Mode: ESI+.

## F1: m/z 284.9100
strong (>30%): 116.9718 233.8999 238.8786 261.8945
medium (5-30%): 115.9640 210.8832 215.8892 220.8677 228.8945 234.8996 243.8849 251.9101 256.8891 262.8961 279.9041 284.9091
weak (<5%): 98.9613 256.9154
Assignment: Reads as inorganic or metal-containing ion. Retention 7.1 min.

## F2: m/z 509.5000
strong (>30%): 253.2637 [C16H33N2+] 254.2475 [C16H32NO+] 281.2946 [C18H37N2+] 282.2773 [C18H36NO+]
medium (5-30%): 57.0703 [C4H9+] 73.0283 [C3H5O2+] 77.9908 88.8686 89.0597 193.0917 255.2512 271.2732 [C16H35N2O+] 283.2816 299.3040 [C18H39N2O+] 469.7904 509.5041 [C32H65N2O2+ precursor]
Assignment: Likely N-[2-(tetradecanoylamino)ethyl]hexadecanamide, CCCCCCCCCCCCCCCC(=O)NCCNC(=O)CCCCCCCCCCCCC or a close isomer (C32H64N2O2, [M+H]+). Retention 7.1 min.
Candidates for C32H64N2O2 [M+H]+, with the chance of each: N-[2-(tetradecanoylamino)ethyl]hexadecanamide, CCCCCCCCCCCCCCCC(=O)NCCNC(=O)CCCCCCCCCCCCC (78%) | none of these (22%)

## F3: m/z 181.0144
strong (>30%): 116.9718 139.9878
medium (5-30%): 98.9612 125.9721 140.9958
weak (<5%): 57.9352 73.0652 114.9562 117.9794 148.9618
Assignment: Reads as inorganic or metal-containing ion. Retention 7.1 min.

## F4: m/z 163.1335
strong (>30%): 73.0651 [C4H9O+ (loss of C4H10O2)]
medium (5-30%): 73.0287 [C3H5O2+ (loss of C5H14O)] 89.0598 [C4H9O2+ (loss of C4H10O)] 105.0699 117.0909 [C6H13O2+ (loss of C2H6O)] 117.9798 121.0758 122.0713 123.0117
weak (<5%): 57.0704 74.0683 82.0653 105.0336 116.0707 116.9717 123.0561 123.0656 140.0813
Assignment: [M+H]+ of C8H18O3; best candidate, uncertain: Diethylene glycol diethyl ether, CCOCCOCCOCC. Class: Organooxygen compounds. Retention 7.2 min.
Candidates for C8H18O3 [M+H]+, with the chance of each: Diethylene glycol diethyl ether, CCOCCOCCOCC (69%) | none of these (31%)

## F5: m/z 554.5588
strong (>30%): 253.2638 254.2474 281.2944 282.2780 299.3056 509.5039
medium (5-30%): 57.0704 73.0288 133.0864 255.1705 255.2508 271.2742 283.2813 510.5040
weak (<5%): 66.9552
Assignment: Low-mass fragments fit 133.0864 C6H13O3+, 73.0288 C3H5O2+, 57.0704 C4H9+. Candidate ion formulas, none certain: C34H72N3O2+ 0.10. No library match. Retention 7.2 min.

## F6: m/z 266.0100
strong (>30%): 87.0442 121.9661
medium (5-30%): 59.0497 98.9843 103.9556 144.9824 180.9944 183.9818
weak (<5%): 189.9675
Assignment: Reads as inorganic or metal-containing ion. Retention 7.2 min.

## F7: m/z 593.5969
strong (>30%): 310.3090 [C20H40NO+] 327.3375 [C20H43N2O+]
medium (5-30%): 309.3254 [C20H41N2+] 311.3123
weak (<5%): 259.1886 284.8935 328.3397 336.9846 593.6027 [C38H77N2O2+ precursor]
Assignment: Likely CCCCCCCCCCCCCCCCCC(=O)NCCNC(=O)CCCCCCCCCCCCCCCCC or a close isomer (C38H76N2O2, [M+H]+). Class: Fatty Acyls. Retention 7.3 min.
Candidates for C38H76N2O2 [M+H]+, with the chance of each: CCCCCCCCCCCCCCCCCC(=O)NCCNC(=O)CCCCCCCCCCCCCCCCC (75%) | none of these (25%)

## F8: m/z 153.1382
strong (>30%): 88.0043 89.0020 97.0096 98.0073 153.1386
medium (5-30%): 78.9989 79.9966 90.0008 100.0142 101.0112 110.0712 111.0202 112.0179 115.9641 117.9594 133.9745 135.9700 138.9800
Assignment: Ion formula probably C9H17N2+. This scan alone may not settle the call. Much of the strong signal is not assigned to this ion. Retention 7.3 min.

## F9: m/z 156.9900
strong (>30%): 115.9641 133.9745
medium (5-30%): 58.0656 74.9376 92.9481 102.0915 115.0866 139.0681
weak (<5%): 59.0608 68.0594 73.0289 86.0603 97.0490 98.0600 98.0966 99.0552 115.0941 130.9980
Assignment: Reads as inorganic or metal-containing ion. This scan alone may not settle the call. Retention 7.3 min.

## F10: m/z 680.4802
strong (>30%): 439.2033 [C26H32O4P+] 495.2638 [C30H40O4P+] 496.2691 551.3297 [C34H48O4P+] 607.3912 [C38H56O4P+ (loss of C4H11N)]
medium (5-30%): 57.0704 [C4H9+ (*C(C)(C)C)] 64.9778 321.6596 327.0766 [C18H16O4P+] 383.1400 [C22H24O4P+] 440.2073 608.4006 [C38H57O4P+•] 663.4490 [C42H64O4P+ (loss of NH3)] 664.4567
Assignment: Likely Tris(2,4-di-tert-butylphenyl)phosphate, CC(C)(C)c1ccc(OP(=O)(Oc2ccc(C(C)(C)C)cc2C(C)(C)C)Oc2ccc(C(C)(C)C)cc2C(C)(C)C)c(C(C)(C)C)c1 (C42H63O4P, [M+NH4]+). Class: Organic phosphoric acids and derivatives. Retention 7.3 min.
Candidates for C42H63O4P [M+NH4]+, with the chance of each: Tris(2,4-di-tert-butylphenyl)phosphate, CC(C)(C)c1ccc(OP(=O)(Oc2ccc(C(C)(C)C)cc2C(C)(C)C)Oc2ccc(C(C)(C)C)cc2C(C)(C)C)c(C(C)(C)C)c1 (86%) | none of these (14%)

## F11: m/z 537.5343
strong (>30%): 281.2944 [C18H37N2+] 282.2780 [C18H36NO+]
medium (5-30%): 167.0553 283.2812 299.0605 299.3050 [C18H39N2O+] 537.5345 [C34H69N2O2+ precursor]
weak (<5%): 91.0575 300.0619 300.3087 301.0576
Assignment: [M+H]+ of C34H68N2O2; a weak lead is N-[2-(hexadecanoylamino)ethyl]hexadecanamide, CCCCCCCCCCCCCCCC(=O)NCCNC(=O)CCCCCCCCCCCCCCC or something close to it. Class: Fatty Acyls. This scan alone may not settle the call. Retention 7.3 min.
Candidates for C34H68N2O2 [M+H]+, with the chance of each: N-[2-(hexadecanoylamino)ethyl]hexadecanamide, CCCCCCCCCCCCCCCC(=O)NCCNC(=O)CCCCCCCCCCCCCCC (61%) | none of these (39%)

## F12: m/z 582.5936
strong (>30%): 281.2952 [C18H37N2+] 282.2780 [C18H36NO+]
medium (5-30%): 282.3057 283.2820 299.3056 [C18H39N2O+] 537.5339 [C34H69N2O2+ (loss of C2H7N)]
weak (<5%): 59.0575 64.9777 121.0715 123.9893 246.2854 272.7484 392.7648 538.5400
Assignment: Likely N-[2-(hexadecanoylamino)ethyl]octadecanamide, CCCCCCCCCCCCCCCCCC(=O)NCCNC(=O)CCCCCCCCCCCCCCC or a close isomer (C36H72N2O2, [M+NH4]+). Retention 7.4 min.
Candidates for C36H72N2O2 [M+NH4]+, with the chance of each: N-[2-(hexadecanoylamino)ethyl]octadecanamide, CCCCCCCCCCCCCCCCCC(=O)NCCNC(=O)CCCCCCCCCCCCCCC (70%) | none of these (30%)

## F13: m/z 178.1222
strong (>30%): 119.0491 [C8H7O+ (loss of C3H9N)] 178.1223 [C11H16NO+ precursor]
medium (5-30%): 58.0656 [C3H8N+] 91.0542 [C7H7+ (loss of C4H9NO)]
weak (<5%): 59.0496 [C3H7O+] 73.0287 88.0215 103.0750 120.0523 122.0597 135.0909 136.0866 137.0819 138.1019 150.1021 151.0979 160.0867 162.1014
Assignment: The ion is C11H16NO+. This scan alone may not settle the call. Retention 7.4 min.
Candidates for C11H16NO [M]+, with the chance of each: (2-formylphenyl)methyl-trimethylazanium, C[N+](C)(C)Cc1ccccc1C=O (7%) | (3-formylphenyl)methyl-trimethylazanium, C[N+](C)(C)Cc1cccc(C=O)c1 (4%) | none of these (89%)

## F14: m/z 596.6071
strong (>30%): 281.2943 [C18H37N2+] 282.2776 [C18H36NO+] 299.3051 [C18H39N2O+] 309.3257 [C20H41N2+] 310.3089 [C20H40NO+] 565.5665 [C36H73N2O2+ (loss of CH5N)]
medium (5-30%): 64.9778 283.2839 311.3142 327.3378 [C20H43N2O+] 434.0835
Assignment: [M+NH4]+ of C37H74N2O2; a weak lead is N-[2-(heptadecanoylamino)ethyl]octadecanamide, CCCCCCCCCCCCCCCCCC(=O)NCCNC(=O)CCCCCCCCCCCCCCCC or something close to it. Retention 7.4 min.
Candidates for C37H74N2O2 [M+NH4]+, with the chance of each: N-[2-(heptadecanoylamino)ethyl]octadecanamide, CCCCCCCCCCCCCCCCCC(=O)NCCNC(=O)CCCCCCCCCCCCCCCC (50%) | none of these (50%)

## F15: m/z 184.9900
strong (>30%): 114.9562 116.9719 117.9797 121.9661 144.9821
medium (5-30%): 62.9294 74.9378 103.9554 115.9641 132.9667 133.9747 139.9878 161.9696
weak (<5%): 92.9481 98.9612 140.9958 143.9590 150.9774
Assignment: Reads as inorganic or metal-containing ion. Retention 7.4 min.

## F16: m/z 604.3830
strong (>30%): 87.0441 [C4H7O2+] 177.1274 [C12H17O+ (*Cc1cc(C)c(O)c(C(C)(C)C)c1)] 207.1015 [C12H15O3+] 263.1637 [C16H23O3+ (*CCOC(=O)CCc1cc(C)c(O)c(C(C)(C)C)c1)]
medium (5-30%): 121.0647 [C8H9O+] 163.0751 [C10H11O2+] 178.1307 219.1383 [C14H19O2+ (*C(=O)CCc1cc(C)c(O)c(C(C)(C)C)c1)] 264.1672
weak (<5%): 64.9778 162.9982 208.1051
Assignment: Likely Cc1cc(CCC(=O)OCCOCCOCCOC(=O)CCc2cc(C)c(O)c(C(C)(C)C)c2)cc(C(C)(C)C)c1O (C34H50O8, [M+NH4]+). Class: Benzene and substituted derivatives. Retention 7.4 min.
Candidates for C34H50O8 [M+NH4]+, with the chance of each: Cc1cc(CCC(=O)OCCOCCOCCOC(=O)CCc2cc(C)c(O)c(C(C)(C)C)c2)cc(C(C)(C)C)c1O (85%) | none of these (15%)

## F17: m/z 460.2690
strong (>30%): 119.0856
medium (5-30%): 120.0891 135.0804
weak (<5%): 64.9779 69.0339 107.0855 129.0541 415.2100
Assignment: Low-mass fragments fit 119.0856 C9H11+. Formula: undetermined. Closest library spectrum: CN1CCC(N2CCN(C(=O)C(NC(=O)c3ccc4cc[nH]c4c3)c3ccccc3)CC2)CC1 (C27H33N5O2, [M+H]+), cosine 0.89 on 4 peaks; too weak to name it. Retention 7.4 min.

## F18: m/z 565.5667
strong (>30%): 281.2947 [C18H37N2+] 282.2782 [C18H36NO+] 310.3091 [C20H40NO+]
medium (5-30%): 283.2820 299.3050 [C18H39N2O+] 309.3257 [C20H41N2+] 311.3130 327.3367 [C20H43N2O+] 565.5667 [C36H73N2O2+ precursor]
weak (<5%): 300.3081 328.3400
Assignment: Likely N-[2-(hexadecanoylamino)ethyl]octadecanamide, CCCCCCCCCCCCCCCCCC(=O)NCCNC(=O)CCCCCCCCCCCCCCC or a close isomer (C36H72N2O2, [M+H]+). Class: Fatty Acyls. Retention 7.5 min.
Candidates for C36H72N2O2 [M+H]+, with the chance of each: N-[2-(hexadecanoylamino)ethyl]octadecanamide, CCCCCCCCCCCCCCCCCC(=O)NCCNC(=O)CCCCCCCCCCCCCCC (73%) | none of these (27%)

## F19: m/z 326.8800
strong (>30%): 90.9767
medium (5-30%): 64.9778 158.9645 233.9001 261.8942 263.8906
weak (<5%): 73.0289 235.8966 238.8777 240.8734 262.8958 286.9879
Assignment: Reads as inorganic or metal-containing ion. Retention 7.5 min.

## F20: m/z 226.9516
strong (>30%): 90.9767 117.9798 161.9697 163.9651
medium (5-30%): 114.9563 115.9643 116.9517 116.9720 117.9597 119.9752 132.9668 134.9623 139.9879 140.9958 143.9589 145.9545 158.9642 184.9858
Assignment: Reads as inorganic or metal-containing ion. Retention 7.5 min.

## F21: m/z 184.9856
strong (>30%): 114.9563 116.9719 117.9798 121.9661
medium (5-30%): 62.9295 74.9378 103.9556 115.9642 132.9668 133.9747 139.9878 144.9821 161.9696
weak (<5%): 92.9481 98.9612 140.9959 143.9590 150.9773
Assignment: Reads as inorganic or metal-containing ion. Retention 7.6 min.

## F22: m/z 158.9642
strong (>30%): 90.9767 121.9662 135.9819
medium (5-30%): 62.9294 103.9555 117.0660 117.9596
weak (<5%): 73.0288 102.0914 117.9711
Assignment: Reads as inorganic or metal-containing ion. Retention 7.6 min.

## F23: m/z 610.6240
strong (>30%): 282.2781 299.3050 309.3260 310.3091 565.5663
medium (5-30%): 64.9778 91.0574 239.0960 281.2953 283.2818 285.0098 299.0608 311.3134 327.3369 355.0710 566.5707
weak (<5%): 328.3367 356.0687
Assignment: Precursor loses C2H7N to 565.5663. Candidate ion formulas, none certain: C38H80N3O2+ 0.42. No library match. Retention 7.6 min.

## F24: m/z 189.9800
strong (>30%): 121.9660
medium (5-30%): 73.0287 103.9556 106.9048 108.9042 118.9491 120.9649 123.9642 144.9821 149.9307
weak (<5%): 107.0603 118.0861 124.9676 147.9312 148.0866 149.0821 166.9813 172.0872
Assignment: Reads as inorganic or metal-containing ion. Retention 7.6 min.

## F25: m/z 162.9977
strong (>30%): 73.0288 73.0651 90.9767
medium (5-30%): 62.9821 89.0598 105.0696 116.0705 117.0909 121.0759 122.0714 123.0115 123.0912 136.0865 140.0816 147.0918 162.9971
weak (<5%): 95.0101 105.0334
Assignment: Formula: undetermined. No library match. Retention 7.6 min.

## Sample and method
Sample origin: Rattus norvegicus
Acquired on: Q Exactive
Run details: material: feces
Title: ONR RatStudy
